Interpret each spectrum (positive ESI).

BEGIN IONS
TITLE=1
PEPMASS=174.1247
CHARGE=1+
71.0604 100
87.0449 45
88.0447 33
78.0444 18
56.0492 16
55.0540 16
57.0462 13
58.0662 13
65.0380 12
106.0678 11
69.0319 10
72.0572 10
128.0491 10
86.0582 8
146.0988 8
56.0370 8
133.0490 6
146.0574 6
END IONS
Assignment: Ion formula probably C7H16N3O2+. A better scan would help confirm this. RT = 0.4 min

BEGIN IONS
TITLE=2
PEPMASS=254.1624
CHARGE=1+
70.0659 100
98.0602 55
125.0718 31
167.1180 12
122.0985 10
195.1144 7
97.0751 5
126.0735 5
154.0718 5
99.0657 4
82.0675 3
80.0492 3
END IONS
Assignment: Tentatively Verpacamide A, NC(N)=NCCCC1NC(=O)C2CCCN2C1=O or a related isomer (C11H19N5O2, [M+H]+). Likely class: Carboxylic acids and derivatives. RT = 0.4 min.
Chance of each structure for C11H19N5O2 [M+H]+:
  Verpacamide A, NC(N)=NCCCC1NC(=O)C2CCCN2C1=O, p=68%
  not listed, p=32%

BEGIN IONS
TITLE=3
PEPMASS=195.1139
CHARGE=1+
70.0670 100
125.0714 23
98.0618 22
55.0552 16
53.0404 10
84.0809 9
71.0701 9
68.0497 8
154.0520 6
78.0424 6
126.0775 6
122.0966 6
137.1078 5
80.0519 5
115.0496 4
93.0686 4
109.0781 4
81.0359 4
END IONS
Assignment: Ion formula C10H15N2O2+; adduct and structure open. A better scan would help confirm this. Much of the strong signal is not assigned to this ion. RT = 0.4 min

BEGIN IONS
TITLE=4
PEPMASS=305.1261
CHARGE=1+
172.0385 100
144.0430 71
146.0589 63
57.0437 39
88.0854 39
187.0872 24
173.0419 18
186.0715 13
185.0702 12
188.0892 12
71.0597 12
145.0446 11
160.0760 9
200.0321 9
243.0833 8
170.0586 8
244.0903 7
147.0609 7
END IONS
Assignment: Small ions: 88.0854 C3H10N3+, 71.0597 C3H7N2+, 57.0437 C2H5N2+. Formula: undetermined. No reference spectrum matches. RT = 0.4 min

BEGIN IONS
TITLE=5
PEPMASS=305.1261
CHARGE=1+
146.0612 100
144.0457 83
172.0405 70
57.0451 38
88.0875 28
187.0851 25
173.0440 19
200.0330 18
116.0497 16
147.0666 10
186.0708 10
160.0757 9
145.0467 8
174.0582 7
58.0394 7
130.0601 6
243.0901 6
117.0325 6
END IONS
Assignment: Small ions: 116.0497 C8H6N+, 88.0875 C3H10N3+, 57.0451 C2H5N2+. Ranked ion formulas (unconfirmed): C11H21N4O4S+, score 0.10. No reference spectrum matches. RT = 0.4 min

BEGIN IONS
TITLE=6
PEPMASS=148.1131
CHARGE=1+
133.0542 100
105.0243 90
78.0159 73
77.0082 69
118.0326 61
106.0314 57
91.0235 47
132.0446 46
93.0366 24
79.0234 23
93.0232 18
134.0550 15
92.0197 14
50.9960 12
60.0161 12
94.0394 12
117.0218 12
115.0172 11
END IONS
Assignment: Ion formula C10H14N+; adduct and structure open. A better scan would help confirm this. Much of the strong signal is not assigned to this ion. RT = 0.5 min

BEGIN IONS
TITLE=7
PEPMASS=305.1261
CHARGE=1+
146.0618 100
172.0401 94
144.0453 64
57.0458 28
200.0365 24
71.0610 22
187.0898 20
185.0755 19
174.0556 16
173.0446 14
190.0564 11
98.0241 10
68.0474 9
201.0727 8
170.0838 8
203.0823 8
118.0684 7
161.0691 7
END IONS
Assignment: Small ions: 98.0241 C4H4NO2+, 71.0610 C3H7N2+, 57.0458 C2H5N2+. Formula: undetermined. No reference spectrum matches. RT = 0.5 min

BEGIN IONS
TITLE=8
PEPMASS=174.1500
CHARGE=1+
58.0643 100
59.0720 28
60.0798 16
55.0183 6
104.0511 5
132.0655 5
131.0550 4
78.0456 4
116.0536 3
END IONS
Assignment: Ion formula probably C9H20NO2+. A better scan would help confirm this. RT = 0.5 min.
Chance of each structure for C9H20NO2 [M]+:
  Muscarine, CC1OC(C[N+](C)(C)C)CC1O, p=24%
  not listed, p=76%

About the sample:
Study organism: Marine sponges, algae and tunicates
Preparation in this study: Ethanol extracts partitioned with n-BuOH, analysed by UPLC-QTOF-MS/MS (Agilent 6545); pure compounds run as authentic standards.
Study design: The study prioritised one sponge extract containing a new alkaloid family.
Material: marine sponge n-BuOH extract
Method: UPLC-QTOF MS/MS, Agilent 6545
Extract: n-BuOH partition of EtOH extract
Project: Marine Specimens Lab
